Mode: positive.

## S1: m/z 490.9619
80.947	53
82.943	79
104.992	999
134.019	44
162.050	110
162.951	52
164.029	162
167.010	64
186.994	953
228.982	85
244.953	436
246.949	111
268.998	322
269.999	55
Likely salt cluster ion: C10H15O10ClNa7+. RT 768 s.

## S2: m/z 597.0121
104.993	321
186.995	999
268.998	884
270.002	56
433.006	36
Likely salt cluster ion: C14H21O14Na8+. RT 763 s.

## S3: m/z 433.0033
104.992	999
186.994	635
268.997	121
Likely salt cluster ion: C10H15O10Na6+. RT 764 s.

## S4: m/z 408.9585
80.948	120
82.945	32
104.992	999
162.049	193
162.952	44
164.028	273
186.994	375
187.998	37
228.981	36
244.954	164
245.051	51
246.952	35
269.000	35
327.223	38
Likely salt cluster ion: C8H12O8ClNa6+. RT 769 s.

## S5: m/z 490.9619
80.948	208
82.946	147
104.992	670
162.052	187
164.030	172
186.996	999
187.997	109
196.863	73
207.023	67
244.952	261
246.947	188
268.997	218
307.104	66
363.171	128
Likely salt cluster ion: C10H15O10ClNa7+. A better scan would help confirm this. RT 771 s.

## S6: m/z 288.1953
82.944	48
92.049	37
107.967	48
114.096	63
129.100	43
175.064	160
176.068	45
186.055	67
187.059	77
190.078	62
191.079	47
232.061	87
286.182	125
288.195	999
Ion formula probably C18H26NO2+. RT 777 s.

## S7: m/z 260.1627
98.975	54
110.955	25
118.942	20
139.987	19
140.000	24
147.067	50	C9H9NO+•
162.980	32
175.062	386	C10H9NO2+•
176.067	18
183.971	20
196.090	24
214.070	19
228.088	19
260.163	999	C16H22NO2+ precursor
Tentatively 2-heptyl-3-hydroxy-4(1H)-Quinolone, CCCCCCCc1nc2ccccc2c(O)c1O or a related isomer (C16H21NO2, [M+H]+). A better scan would help confirm this. RT 792 s.
Possible structures for C16H21NO2 [M+H]+ (probability): 2-heptyl-3-hydroxy-4(1H)-Quinolone, CCCCCCCc1nc2ccccc2c(O)c1O, p=40%; other, p=60%

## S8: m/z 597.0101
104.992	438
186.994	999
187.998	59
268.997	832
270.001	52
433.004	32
Likely salt cluster ion: C14H21O14Na8+. RT 765 s.

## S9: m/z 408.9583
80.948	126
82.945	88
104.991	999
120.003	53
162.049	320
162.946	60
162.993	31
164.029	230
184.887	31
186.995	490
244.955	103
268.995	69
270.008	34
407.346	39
Likely salt cluster ion: C8H12O8ClNa6+. RT 768 s.

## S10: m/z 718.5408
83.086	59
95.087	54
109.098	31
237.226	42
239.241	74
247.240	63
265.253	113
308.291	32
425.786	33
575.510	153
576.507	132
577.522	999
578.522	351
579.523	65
Composition C39H77NO8P+; not identified further. RT 782 s.

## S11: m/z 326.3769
69.049	17
98.100	29
142.078	26
175.107	18
183.064	17
184.207	50
185.207	26
186.220	348	C12H28N+ (loss of C10H20)
187.224	37
189.086	17
191.024	21
326.377	999	C22H48N+ precursor
Tentatively Didecyl-dimethylammonium, CCCCCCCCCC[N+](C)(C)CCCCCCCCCC or a related isomer (C22H48N, [M]+). Likely class: Organonitrogen compounds. RT 735 s.
Possible structures for C22H48N [M]+ (probability): Didecyl-dimethylammonium, CCCCCCCCCC[N+](C)(C)CCCCCCCCCC, p=62%; other, p=38%

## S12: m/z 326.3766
59.062	25
119.085	19
141.067	22
186.222	237	C12H28N+ (loss of C10H20)
187.221	42
188.225	17
227.088	22
243.156	19
255.128	18
281.176	18
286.998	18
323.390	19
326.378	999	C22H48N+ precursor
Tentatively Didecyl-dimethylammonium, CCCCCCCCCC[N+](C)(C)CCCCCCCCCC or a related isomer (C22H48N, [M]+). Likely class: Organonitrogen compounds. RT 738 s.
Possible structures for C22H48N [M]+ (probability): Didecyl-dimethylammonium, CCCCCCCCCC[N+](C)(C)CCCCCCCCCC, p=33%; other, p=67%

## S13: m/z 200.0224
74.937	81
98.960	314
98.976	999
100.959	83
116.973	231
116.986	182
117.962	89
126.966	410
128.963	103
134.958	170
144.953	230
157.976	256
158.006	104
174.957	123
Reads as inorganic or metal-containing ion. A better scan would help confirm this. RT 797 s.

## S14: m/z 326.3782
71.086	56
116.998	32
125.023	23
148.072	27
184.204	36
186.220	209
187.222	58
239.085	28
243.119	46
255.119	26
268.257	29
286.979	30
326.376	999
Composition C22H48N+; not identified further. A better scan would help confirm this. RT 719 s.

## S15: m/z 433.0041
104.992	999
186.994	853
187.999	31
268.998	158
Likely salt cluster ion: C10H15O10Na6+. RT 761 s.

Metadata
Species: Pseudomonas aeruginosa
Mass spectrometer: impact
Study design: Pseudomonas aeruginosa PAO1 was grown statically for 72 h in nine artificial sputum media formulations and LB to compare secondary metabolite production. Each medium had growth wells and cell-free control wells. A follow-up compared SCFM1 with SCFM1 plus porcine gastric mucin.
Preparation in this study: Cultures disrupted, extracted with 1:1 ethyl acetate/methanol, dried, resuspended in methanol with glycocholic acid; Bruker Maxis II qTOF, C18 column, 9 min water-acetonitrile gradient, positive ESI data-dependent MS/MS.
Sample: setting: static 24-well plate, 37 C; strain: PAO1; medium: LB; time: 72 h
Title: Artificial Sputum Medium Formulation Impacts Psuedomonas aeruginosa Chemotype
